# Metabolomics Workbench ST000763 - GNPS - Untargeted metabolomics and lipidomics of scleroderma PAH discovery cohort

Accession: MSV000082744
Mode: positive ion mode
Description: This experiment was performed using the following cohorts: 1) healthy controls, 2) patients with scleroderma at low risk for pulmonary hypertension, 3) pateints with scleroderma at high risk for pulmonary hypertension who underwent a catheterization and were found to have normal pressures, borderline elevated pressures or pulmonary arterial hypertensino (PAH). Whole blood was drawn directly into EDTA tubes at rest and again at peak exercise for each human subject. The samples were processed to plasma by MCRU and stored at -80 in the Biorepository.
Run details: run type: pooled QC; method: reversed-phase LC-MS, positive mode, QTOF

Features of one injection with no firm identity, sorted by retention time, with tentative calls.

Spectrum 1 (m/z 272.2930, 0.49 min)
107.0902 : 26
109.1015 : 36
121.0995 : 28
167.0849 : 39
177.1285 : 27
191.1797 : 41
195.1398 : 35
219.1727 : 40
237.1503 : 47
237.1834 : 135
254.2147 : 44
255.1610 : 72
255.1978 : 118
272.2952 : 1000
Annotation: Not annotated.

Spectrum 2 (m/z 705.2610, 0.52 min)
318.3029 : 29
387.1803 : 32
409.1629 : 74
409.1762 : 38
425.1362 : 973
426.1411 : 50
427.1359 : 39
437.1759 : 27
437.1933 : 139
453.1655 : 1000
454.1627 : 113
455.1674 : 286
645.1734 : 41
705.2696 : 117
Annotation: Candidate ion formulas, none certain: C35H40F3N2O10+ (97% of fragment height). If right, neutral C35H39F3N2O10, [M+H]+.

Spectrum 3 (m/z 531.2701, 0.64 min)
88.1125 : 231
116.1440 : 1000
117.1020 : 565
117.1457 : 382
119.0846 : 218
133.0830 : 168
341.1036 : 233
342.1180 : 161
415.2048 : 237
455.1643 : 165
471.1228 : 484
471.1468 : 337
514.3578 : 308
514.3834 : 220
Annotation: Fragments with one fitting formula: 117.1020 C5H13N2O+, 116.1440 C7H18N+, 88.1125 C5H14N+.

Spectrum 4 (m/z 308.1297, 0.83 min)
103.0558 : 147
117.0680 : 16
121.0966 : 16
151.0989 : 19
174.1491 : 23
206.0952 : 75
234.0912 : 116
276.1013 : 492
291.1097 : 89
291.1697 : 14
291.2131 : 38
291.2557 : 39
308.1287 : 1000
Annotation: Candidate ion formulas, none certain: C19H18NO3+ (44% of fragment height).

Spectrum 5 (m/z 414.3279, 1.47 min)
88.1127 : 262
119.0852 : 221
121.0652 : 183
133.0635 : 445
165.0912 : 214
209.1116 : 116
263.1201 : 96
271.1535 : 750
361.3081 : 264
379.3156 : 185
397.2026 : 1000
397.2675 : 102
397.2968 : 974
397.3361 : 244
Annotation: Fragments with one fitting formula: 119.0852 C9H11+, 88.1127 C5H14N+.

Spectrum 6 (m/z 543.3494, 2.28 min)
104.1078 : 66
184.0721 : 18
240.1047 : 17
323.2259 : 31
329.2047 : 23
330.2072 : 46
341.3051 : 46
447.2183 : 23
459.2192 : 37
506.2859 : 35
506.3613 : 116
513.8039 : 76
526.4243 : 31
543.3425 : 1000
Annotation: Fragments with one fitting formula: 104.1078 C5H14NO+.

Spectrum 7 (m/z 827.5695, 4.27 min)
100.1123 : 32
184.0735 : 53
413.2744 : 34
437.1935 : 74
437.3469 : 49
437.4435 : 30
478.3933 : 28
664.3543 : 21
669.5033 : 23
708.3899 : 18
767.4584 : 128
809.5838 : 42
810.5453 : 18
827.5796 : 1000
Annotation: Precursor loses NH3 to 810.5453. Fragments with one fitting formula: 100.1123 C6H14N+.

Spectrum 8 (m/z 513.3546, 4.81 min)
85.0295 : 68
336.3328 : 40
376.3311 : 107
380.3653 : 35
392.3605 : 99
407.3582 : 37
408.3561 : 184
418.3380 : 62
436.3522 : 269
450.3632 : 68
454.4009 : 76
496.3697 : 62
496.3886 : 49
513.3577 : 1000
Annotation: Fragments with one fitting formula: 85.0295 C4H5O2+.

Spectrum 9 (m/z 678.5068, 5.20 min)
184.0726 : 263 C5H15NO4P+
617.1804 : 21
618.1786 : 160
676.3835 : 12
678.5046 : 1000 C36H73NO8P+ (precursor)
Annotation: A weak lead: PC 28:0, C36H72NO8P, [M+H]+.

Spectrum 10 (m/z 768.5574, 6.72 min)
184.0732 : 475 C5H15NO4P+
579.5358 : 48 C37H71O4+
627.5344 : 1000 C41H71O4+
Annotation: Ion formula probably C43H79NO8P+. Likely class: Glycerophospholipids.

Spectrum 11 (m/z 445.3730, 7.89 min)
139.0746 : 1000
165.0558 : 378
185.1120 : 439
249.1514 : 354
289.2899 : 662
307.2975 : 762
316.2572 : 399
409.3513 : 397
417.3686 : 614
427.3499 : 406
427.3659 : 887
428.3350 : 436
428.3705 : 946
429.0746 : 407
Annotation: Precursor loses 2 H2O to 409.3513.

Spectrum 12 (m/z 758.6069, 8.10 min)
184.0736 : 518 C5H15NO4P+
322.3463 : 29
335.3302 : 53 C23H43O+
339.2876 : 1000
367.3162 : 58
420.3228 : 637 C22H47NO4P+
462.2945 : 45
551.5006 : 39
617.5859 : 315 C41H77O3+
617.6232 : 28
740.6090 : 42
Annotation: The ion is C43H85NO7P+.

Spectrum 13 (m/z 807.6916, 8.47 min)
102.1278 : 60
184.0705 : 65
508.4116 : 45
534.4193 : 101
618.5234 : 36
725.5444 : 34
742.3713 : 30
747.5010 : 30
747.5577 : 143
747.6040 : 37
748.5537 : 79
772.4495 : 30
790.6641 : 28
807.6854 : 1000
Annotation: Precursor loses NH3 to 790.6641. Fragments with one fitting formula: 102.1278 C6H16N+.

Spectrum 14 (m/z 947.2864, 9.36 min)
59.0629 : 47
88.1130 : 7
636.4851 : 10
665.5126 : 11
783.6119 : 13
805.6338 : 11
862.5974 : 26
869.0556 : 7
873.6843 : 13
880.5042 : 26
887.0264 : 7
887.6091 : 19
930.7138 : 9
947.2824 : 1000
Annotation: Fragments with one fitting formula: 88.1130 C5H14N+.

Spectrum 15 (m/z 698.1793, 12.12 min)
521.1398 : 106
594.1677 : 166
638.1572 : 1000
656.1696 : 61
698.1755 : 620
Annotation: Precursor loses C2H4O2 to 638.1572. Candidate ion formulas, none certain: C26H36NO21+ (100% of fragment height).

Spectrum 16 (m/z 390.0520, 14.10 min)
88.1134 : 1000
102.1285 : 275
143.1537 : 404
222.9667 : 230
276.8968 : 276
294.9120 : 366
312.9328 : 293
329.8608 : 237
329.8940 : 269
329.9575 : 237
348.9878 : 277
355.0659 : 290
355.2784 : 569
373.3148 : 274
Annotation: Fragments with one fitting formula: 143.1537 C8H19N2+, 102.1285 C6H16N+.

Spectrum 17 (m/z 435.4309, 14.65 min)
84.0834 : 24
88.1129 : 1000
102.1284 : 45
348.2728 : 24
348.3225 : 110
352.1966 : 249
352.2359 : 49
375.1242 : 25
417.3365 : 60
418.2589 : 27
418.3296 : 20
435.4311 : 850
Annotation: Fragments with one fitting formula: 88.1129 C5H14N+. Candidate ion formulas, none certain: C28H55N2O+ (28% of fragment height).

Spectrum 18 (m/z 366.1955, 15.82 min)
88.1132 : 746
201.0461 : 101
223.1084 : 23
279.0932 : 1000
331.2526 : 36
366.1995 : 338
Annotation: Fragments with one fitting formula: 88.1132 C5H14N+. Candidate ion formulas, none certain: C25H24N3+ (65% of fragment height).

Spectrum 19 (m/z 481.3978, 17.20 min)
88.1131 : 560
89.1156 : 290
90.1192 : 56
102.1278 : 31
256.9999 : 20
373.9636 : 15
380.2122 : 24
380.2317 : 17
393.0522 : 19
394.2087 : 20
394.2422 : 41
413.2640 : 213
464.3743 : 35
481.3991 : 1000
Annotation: Fragments with one fitting formula: 102.1278 C6H16N+, 88.1131 C5H14N+.

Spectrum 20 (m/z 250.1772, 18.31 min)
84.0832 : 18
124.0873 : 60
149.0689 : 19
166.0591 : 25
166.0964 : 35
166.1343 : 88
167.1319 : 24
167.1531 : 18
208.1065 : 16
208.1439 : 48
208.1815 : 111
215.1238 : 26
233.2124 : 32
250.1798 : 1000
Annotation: The ion is C13H25NNaO2+. This ion alone may not settle the call.
